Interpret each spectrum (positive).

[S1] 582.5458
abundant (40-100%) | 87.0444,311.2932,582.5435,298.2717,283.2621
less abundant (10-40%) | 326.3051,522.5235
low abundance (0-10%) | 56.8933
Ion formula probably C36H72NO4+. Likely class: Fatty Acyls. Confidence 0.85. RT = 81.5 min.
Peaks:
- 582.5435: C36H72NO4+ precursor
- 522.5235: C34H68NO2+
- 326.3051: C20H40NO2+
- 311.2932: C20H39O2+
- 298.2717: C18H36NO2+
- 283.2621: C18H35O2+
- 87.0444: C4H7O2+

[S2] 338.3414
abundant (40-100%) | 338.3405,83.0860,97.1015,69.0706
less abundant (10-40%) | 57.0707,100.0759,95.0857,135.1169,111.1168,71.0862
Likely formula C22H43NO ([M+H]+, ion C22H44NO+). Likely class: Fatty Acyls. Confidence 0.94. RT = 81.8 min.
Peaks:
- 338.3405: C22H44NO+ precursor
- 135.1169: C10H15+
- 111.1168: C8H15+
- 100.0759: C5H10NO+
- 97.1015: C7H13+
- 95.0857: C7H11+
- 83.0860: C6H11+
- 71.0862: C5H11+
- 69.0706: C5H9+
- 57.0707: C4H9+

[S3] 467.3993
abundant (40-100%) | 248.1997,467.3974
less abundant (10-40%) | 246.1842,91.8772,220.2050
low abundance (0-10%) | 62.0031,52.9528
Tentative formulas, best first: C31H51N2O+ (score 0.86, explains 78%). If right, neutral C31H50N2O, [M+H]+. Under C31H51N2O+: fragment formulas: 248.1997 C16H26NO+, 246.1842 C16H24NO+, 220.2050 C15H26N+, 62.0031 C4N+. RT = 84.5 min

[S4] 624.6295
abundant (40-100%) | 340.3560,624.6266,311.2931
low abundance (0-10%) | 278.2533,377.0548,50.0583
Ion formula probably C40H82NO3+. Likely class: Fatty Acyls. Confidence 0.65. RT = 81.3 min.
Peaks:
- 624.6266: C40H82NO3+ precursor
- 340.3560: C22H46NO+
- 311.2931: C20H39O2+
Structure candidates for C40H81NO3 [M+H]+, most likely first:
- 2-[2-hydroxyethyl(octadecyl)amino]ethyl octadecanoate, CCCCCCCCCCCCCCCCCCN(CCO)CCOC(=O)CCCCCCCCCCCCCCCCC 0.26
- not listed 0.74

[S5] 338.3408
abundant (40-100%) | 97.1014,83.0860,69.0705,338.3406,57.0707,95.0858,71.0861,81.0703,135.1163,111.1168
Likely formula C22H43NO ([M+H]+, ion C22H44NO+). Confidence 0.95. RT = 81.8 min.
Peaks:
- 338.3406: C22H44NO+ precursor
- 135.1163: C10H15+
- 111.1168: C8H15+
- 97.1014: C7H13+
- 95.0858: C7H11+
- 83.0860: C6H11+
- 81.0703: C6H9+
- 71.0861: C5H11+
- 69.0705: C5H9+
- 57.0707: C4H9+

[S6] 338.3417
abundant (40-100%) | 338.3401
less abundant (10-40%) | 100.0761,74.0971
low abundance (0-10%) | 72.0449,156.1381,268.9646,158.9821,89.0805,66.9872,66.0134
A weak lead: FA 18:1 amide of diethylamine, C22H43NO, [M+H]+. Confidence 0.60. RT = 82.1 min.
Peaks:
- 338.3401: C22H44NO+ precursor
- 156.1381: C9H18NO+
- 100.0761: C5H10NO+
- 74.0971: C4H12N+
- 72.0449: C3H6NO+

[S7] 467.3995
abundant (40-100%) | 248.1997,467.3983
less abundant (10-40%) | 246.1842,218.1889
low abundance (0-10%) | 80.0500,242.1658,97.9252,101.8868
Tentative formulas, best first: C31H51N2O+ (score 0.81, explains 85%). If right, neutral C31H50N2O, [M+H]+. Under C31H51N2O+: main product ions: 248.1997 C16H26NO+, 246.1842 C16H24NO+, 218.1889 C15H24N+, 80.0500 C5H6N+. RT = 84.4 min

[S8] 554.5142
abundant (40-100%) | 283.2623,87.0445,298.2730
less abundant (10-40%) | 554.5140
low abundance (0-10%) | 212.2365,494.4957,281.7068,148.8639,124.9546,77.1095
Likely formula C34H67NO4 ([M+H]+, ion C34H68NO4+). Likely class: Fatty Acyls. Confidence 0.77. RT = 80.4 min.
Peaks:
- 554.5140: C34H68NO4+ precursor
- 298.2730: C18H36NO2+
- 283.2623: C18H35O2+
- 212.2365: C14H30N+
- 87.0445: C4H7O2+
Structure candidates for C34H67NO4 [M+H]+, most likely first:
- CCCCCCCCCCCCCCCC(=O)OCCN(CCCCCCCCCCCC)CCOC(C)=O (in silico) 0.12
- not listed 0.88

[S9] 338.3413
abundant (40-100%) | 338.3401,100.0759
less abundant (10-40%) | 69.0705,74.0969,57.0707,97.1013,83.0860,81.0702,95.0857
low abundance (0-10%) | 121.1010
Likely formula C22H43NO ([M+H]+, ion C22H44NO+). Confidence 0.78. RT = 81.9 min.
Peaks:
- 338.3401: C22H44NO+ precursor
- 121.1010: C9H13+
- 100.0759: C5H10NO+
- 97.1013: C7H13+
- 95.0857: C7H11+
- 83.0860: C6H11+
- 81.0702: C6H9+
- 74.0969: C4H12N+
- 69.0705: C5H9+
- 57.0707: C4H9+

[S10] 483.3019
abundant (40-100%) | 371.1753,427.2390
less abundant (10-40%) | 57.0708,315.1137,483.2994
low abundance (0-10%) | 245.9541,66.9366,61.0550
Likely formula C30H43O3P ([M+H]+, ion C30H44O3P+). Confidence 0.82. RT = 81.7 min.
Peaks:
- 483.2994: C30H44O3P+ precursor
- 427.2390: C26H36O3P+
- 371.1753: C22H28O3P+
- 315.1137: C18H20O3P+
- 57.0708: C4H9+
Structure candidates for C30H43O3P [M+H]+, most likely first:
- CC(C)(C)c1cc2c(c(C(C)(C)C)c1)OP(C=O)Oc1c(cc(C(C)(C)C)cc1C(C)(C)C)C2 0.21
- not listed 0.79

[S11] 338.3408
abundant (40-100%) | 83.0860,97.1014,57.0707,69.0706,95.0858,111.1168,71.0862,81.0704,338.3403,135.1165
Likely formula C22H43NO ([M+H]+, ion C22H44NO+). Likely class: Fatty Acyls. Confidence 0.95. RT = 81.7 min.
Peaks:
- 338.3403: C22H44NO+ precursor
- 135.1165: C10H15+
- 111.1168: C8H15+
- 97.1014: C7H13+
- 95.0858: C7H11+
- 83.0860: C6H11+
- 81.0704: C6H9+
- 71.0862: C5H11+
- 69.0706: C5H9+
- 57.0707: C4H9+

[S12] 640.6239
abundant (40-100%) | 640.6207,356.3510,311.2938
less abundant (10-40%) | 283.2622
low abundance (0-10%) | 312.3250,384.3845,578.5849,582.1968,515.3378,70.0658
Ion formula probably C40H82NO4+. Confidence 0.60. RT = 79.9 min.
Peaks:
- 640.6207: C40H82NO4+ precursor
- 578.5849: C38H76NO2+
- 384.3845: C24H50NO2+
- 356.3510: C22H46NO2+
- 312.3250: C20H42NO+
- 311.2938: C20H39O2+
- 283.2622: C18H35O2+
- 70.0658: C4H8N+

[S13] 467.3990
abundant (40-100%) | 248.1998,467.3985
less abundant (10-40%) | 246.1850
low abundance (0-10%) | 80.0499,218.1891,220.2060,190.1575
Tentative formulas, best first: C31H51N2O+ (score 0.89, explains 100%). If right, neutral C31H50N2O, [M+H]+. Under C31H51N2O+: peaks explained: 248.1998 C16H26NO+, 246.1850 C16H24NO+, 220.2060 C15H26N+, 218.1891 C15H24N+, 190.1575 C13H20N+, 80.0499 C5H6N+. RT = 84.5 min

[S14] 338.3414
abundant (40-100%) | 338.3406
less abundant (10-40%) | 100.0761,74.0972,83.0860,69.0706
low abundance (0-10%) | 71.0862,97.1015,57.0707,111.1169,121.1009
Likely formula C22H43NO ([M+H]+, ion C22H44NO+). Confidence 0.80. RT = 82.0 min.
Peaks:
- 338.3406: C22H44NO+ precursor
- 121.1009: C9H13+
- 111.1169: C8H15+
- 100.0761: C5H10NO+
- 97.1015: C7H13+
- 83.0860: C6H11+
- 74.0972: C4H12N+
- 71.0862: C5H11+
- 69.0706: C5H9+
- 57.0707: C4H9+

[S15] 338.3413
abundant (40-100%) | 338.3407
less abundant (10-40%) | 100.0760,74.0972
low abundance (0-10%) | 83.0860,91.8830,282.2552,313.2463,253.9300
Ion formula probably C22H44NO+. Confidence 0.88. RT = 82.1 min.
Peaks:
- 338.3407: C22H44NO+ precursor
- 100.0760: C5H10NO+
- 83.0860: C6H11+
- 74.0972: C4H12N+

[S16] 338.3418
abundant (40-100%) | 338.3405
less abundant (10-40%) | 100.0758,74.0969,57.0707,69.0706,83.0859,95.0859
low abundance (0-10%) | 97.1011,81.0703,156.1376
Likely formula C22H43NO ([M+H]+, ion C22H44NO+). Confidence 0.79. RT = 81.9 min.
Peaks:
- 338.3405: C22H44NO+ precursor
- 156.1376: C9H18NO+
- 100.0758: C5H10NO+
- 97.1011: C7H13+
- 95.0859: C7H11+
- 83.0859: C6H11+
- 81.0703: C6H9+
- 74.0969: C4H12N+
- 69.0706: C5H9+
- 57.0707: C4H9+

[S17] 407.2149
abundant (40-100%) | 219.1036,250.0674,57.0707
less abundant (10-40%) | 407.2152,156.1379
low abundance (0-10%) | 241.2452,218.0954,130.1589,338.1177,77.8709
Tentative formulas, best first: C25H31N2OS+ (score 0.49, explains 77%). By mass alone: 130.1589 C8H20N+, 57.0707 C4H9+. RT = 79.9 min

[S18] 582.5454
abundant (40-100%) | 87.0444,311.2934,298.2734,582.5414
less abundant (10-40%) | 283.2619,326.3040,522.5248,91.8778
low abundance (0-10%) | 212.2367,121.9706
Ion formula probably C36H72NO4+. Confidence 0.85. RT = 81.6 min.
Peaks:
- 582.5414: C36H72NO4+ precursor
- 522.5248: C34H68NO2+
- 326.3040: C20H40NO2+
- 311.2934: C20H39O2+
- 298.2734: C18H36NO2+
- 283.2619: C18H35O2+
- 212.2367: C14H30N+
- 87.0444: C4H7O2+

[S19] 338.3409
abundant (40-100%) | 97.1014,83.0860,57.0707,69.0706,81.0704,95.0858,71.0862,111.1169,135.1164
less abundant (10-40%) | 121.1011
Likely formula C22H43NO ([M+H]+, ion C22H44NO+). Likely class: Fatty Acyls. Confidence 0.94. RT = 81.7 min.
Peaks:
- 135.1164: C10H15+
- 121.1011: C9H13+
- 111.1169: C8H15+
- 97.1014: C7H13+
- 95.0858: C7H11+
- 83.0860: C6H11+
- 81.0704: C6H9+
- 71.0862: C5H11+
- 69.0706: C5H9+
- 57.0707: C4H9+

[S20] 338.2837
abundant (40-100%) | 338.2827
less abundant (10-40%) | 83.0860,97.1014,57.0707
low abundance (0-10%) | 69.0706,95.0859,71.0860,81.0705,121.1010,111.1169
Tentative formulas, best first: C24H36N+ (score 0.72, explains 80%). Under C24H36N+: assigned ions: 121.1010 C9H13+, 111.1169 C8H15+, 97.1014 C7H13+, 95.0859 C7H11+, 83.0860 C6H11+, 81.0705 C6H9+, 71.0860 C5H11+, 69.0706 C5H9+, 57.0707 C4H9+. RT = 81.6 min

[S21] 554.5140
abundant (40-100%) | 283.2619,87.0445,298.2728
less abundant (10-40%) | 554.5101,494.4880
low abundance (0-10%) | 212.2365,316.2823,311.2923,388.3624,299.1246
Likely formula C34H67NO4 ([M+H]+, ion C34H68NO4+). Likely class: Fatty Acyls. Confidence 0.78. RT = 80.2 min.
Peaks:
- 554.5101: C34H68NO4+ precursor
- 316.2823: C18H38NO3+
- 311.2923: C20H39O2+
- 298.2728: C18H36NO2+
- 283.2619: C18H35O2+
- 212.2365: C14H30N+
- 87.0445: C4H7O2+
Structure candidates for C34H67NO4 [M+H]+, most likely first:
- CCCCCCCCCCCCCCCC(=O)OCCN(CCCCCCCCCCCC)CCOC(C)=O (in silico) 0.12
- not listed 0.88

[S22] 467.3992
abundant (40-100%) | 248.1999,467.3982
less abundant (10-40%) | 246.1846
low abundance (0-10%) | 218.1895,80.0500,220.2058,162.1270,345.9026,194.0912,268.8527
Tentative formulas, best first: C31H51N2O+ (score 0.88, explains 83%). If right, neutral C31H50N2O, [M+H]+. Under C31H51N2O+: fragment formulas: 248.1999 C16H26NO+, 246.1846 C16H24NO+, 218.1895 C15H24N+, 80.0500 C5H6N+. RT = 84.5 min

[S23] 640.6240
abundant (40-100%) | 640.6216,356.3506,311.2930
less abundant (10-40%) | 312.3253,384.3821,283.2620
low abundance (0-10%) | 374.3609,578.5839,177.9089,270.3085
Ion formula probably C40H82NO4+. Confidence 0.60. RT = 79.9 min.
Peaks:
- 640.6216: C40H82NO4+ precursor
- 578.5839: C38H76NO2+
- 384.3821: C24H50NO2+
- 374.3609: C22H48NO3+
- 356.3506: C22H46NO2+
- 312.3253: C20H42NO+
- 311.2930: C20H39O2+
- 283.2620: C18H35O2+

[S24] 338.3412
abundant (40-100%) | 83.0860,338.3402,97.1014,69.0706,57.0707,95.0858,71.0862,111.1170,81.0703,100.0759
Likely formula C22H43NO ([M+H]+, ion C22H44NO+). Confidence 0.95. RT = 81.8 min.
Peaks:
- 338.3402: C22H44NO+ precursor
- 111.1170: C8H15+
- 100.0759: C5H10NO+
- 97.1014: C7H13+
- 95.0858: C7H11+
- 83.0860: C6H11+
- 81.0703: C6H9+
- 71.0862: C5H11+
- 69.0706: C5H9+
- 57.0707: C4H9+

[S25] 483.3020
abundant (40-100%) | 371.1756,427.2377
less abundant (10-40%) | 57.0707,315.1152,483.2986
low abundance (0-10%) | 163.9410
Likely formula C30H43O3P ([M+H]+, ion C30H44O3P+). Likely class: Benzene and substituted derivatives. Confidence 0.82. RT = 81.7 min.
Peaks:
- 483.2986: C30H44O3P+ precursor
- 427.2377: C26H36O3P+
- 371.1756: C22H28O3P+
- 315.1152: C18H20O3P+
- 57.0707: C4H9+
Structure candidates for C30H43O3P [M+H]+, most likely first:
- CC(C)(C)c1cc2c(c(C(C)(C)C)c1)OP(C=O)Oc1c(cc(C(C)(C)C)cc1C(C)(C)C)C2 0.21
- not listed 0.79

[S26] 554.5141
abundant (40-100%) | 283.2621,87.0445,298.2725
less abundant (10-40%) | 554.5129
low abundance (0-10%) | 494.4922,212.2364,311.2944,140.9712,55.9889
Likely formula C34H67NO4 ([M+H]+, ion C34H68NO4+). Likely class: Fatty Acyls. Confidence 0.78. RT = 80.4 min.
Peaks:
- 554.5129: C34H68NO4+ precursor
- 494.4922: C32H64NO2+
- 311.2944: C20H39O2+
- 298.2725: C18H36NO2+
- 283.2621: C18H35O2+
- 212.2364: C14H30N+
- 87.0445: C4H7O2+
Structure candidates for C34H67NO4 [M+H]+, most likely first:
- CCCCCCCCCCCCCCCC(=O)OCCN(CCCCCCCCCCCC)CCOC(C)=O (in silico) 0.12
- not listed 0.88

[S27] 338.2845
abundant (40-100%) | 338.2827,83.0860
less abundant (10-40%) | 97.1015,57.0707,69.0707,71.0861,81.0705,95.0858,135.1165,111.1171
Tentative formulas, best first: C24H36N+ (score 0.73, explains 79%). Under C24H36N+: assigned ions: 135.1165 C10H15+, 111.1171 C8H15+, 97.1015 C7H13+, 95.0858 C7H11+, 83.0860 C6H11+, 81.0705 C6H9+, 71.0861 C5H11+, 69.0707 C5H9+, 57.0707 C4H9+. RT = 81.7 min

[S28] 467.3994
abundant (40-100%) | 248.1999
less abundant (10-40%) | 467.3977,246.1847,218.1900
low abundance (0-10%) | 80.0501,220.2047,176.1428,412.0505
Tentative formulas, best first: C31H51N2O+ (score 0.86, explains 93%). If right, neutral C31H50N2O, [M+H]+. Under C31H51N2O+: fragment formulas: 248.1999 C16H26NO+, 246.1847 C16H24NO+, 220.2047 C15H26N+, 218.1900 C15H24N+, 80.0501 C5H6N+. RT = 84.5 min

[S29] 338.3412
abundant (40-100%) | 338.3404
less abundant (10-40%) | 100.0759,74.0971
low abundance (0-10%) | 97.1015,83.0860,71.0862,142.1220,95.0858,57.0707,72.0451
Likely formula C22H43NO ([M+H]+, ion C22H44NO+). Confidence 0.79. RT = 82.0 min.
Peaks:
- 338.3404: C22H44NO+ precursor
- 142.1220: C8H16NO+
- 100.0759: C5H10NO+
- 97.1015: C7H13+
- 95.0858: C7H11+
- 83.0860: C6H11+
- 74.0971: C4H12N+
- 72.0451: C3H6NO+
- 71.0862: C5H11+
- 57.0707: C4H9+

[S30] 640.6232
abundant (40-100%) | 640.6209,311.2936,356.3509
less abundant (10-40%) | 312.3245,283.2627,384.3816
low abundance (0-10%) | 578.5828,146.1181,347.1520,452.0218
Ion formula probably C40H82NO4+. Confidence 0.60. RT = 79.9 min.
Peaks:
- 640.6209: C40H82NO4+ precursor
- 578.5828: C38H76NO2+
- 384.3816: C24H50NO2+
- 356.3509: C22H46NO2+
- 312.3245: C20H42NO+
- 311.2936: C20H39O2+
- 283.2627: C18H35O2+
- 146.1181: C7H16NO2+

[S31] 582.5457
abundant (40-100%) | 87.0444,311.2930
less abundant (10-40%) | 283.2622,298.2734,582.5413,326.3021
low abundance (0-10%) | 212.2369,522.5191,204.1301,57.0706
Ion formula probably C36H72NO4+. Confidence 0.85. RT = 81.6 min.
Peaks:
- 582.5413: C36H72NO4+ precursor
- 311.2930: C20H39O2+
- 298.2734: C18H36NO2+
- 283.2622: C18H35O2+
- 212.2369: C14H30N+
- 87.0444: C4H7O2+

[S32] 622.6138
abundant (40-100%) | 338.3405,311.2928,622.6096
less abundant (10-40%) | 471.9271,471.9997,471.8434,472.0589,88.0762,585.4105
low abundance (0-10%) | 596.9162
Ion formula probably C40H80NO3+. A better scan would help confirm this. Confidence 0.78. RT = 80.5 min.
Peaks:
- 622.6096: C40H80NO3+ precursor
- 338.3405: C22H44NO+
- 311.2928: C20H39O2+
- 88.0762: C4H10NO+

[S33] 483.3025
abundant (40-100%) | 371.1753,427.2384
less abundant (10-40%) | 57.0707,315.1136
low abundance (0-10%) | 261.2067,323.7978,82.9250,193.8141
Likely formula C30H43O3P ([M+H]+, ion C30H44O3P+). Likely class: Benzene and substituted derivatives. Confidence 0.82. RT = 81.6 min.
Peaks:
- 427.2384: C26H36O3P+
- 371.1753: C22H28O3P+
- 315.1136: C18H20O3P+
- 57.0707: C4H9+
Structure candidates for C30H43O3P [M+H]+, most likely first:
- CC(C)(C)c1cc2c(c(C(C)(C)C)c1)OP(C=O)Oc1c(cc(C(C)(C)C)cc1C(C)(C)C)C2 0.21
- not listed 0.79

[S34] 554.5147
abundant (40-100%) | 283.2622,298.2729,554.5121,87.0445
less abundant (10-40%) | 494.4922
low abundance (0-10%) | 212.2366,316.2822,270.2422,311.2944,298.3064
Likely formula C34H67NO4 ([M+H]+, ion C34H68NO4+). Confidence 0.78. RT = 80.3 min.
Peaks:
- 554.5121: C34H68NO4+ precursor
- 494.4922: C32H64NO2+
- 316.2822: C18H38NO3+
- 311.2944: C20H39O2+
- 298.2729: C18H36NO2+
- 283.2622: C18H35O2+
- 270.2422: C16H32NO2+
- 212.2366: C14H30N+
- 87.0445: C4H7O2+
Structure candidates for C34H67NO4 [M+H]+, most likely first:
- CCCCCCCCCCCCCCCC(=O)OCCN(CCCCCCCCCCCC)CCOC(C)=O (in silico) 0.12
- not listed 0.88

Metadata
Sample origin: Streptomyces coelicolor
Mass spectrometer: Diones UltiMate 3000
Preparation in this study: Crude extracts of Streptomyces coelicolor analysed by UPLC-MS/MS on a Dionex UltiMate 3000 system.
Title: Streptomyces data August 2019
Keywords: Streptomyces
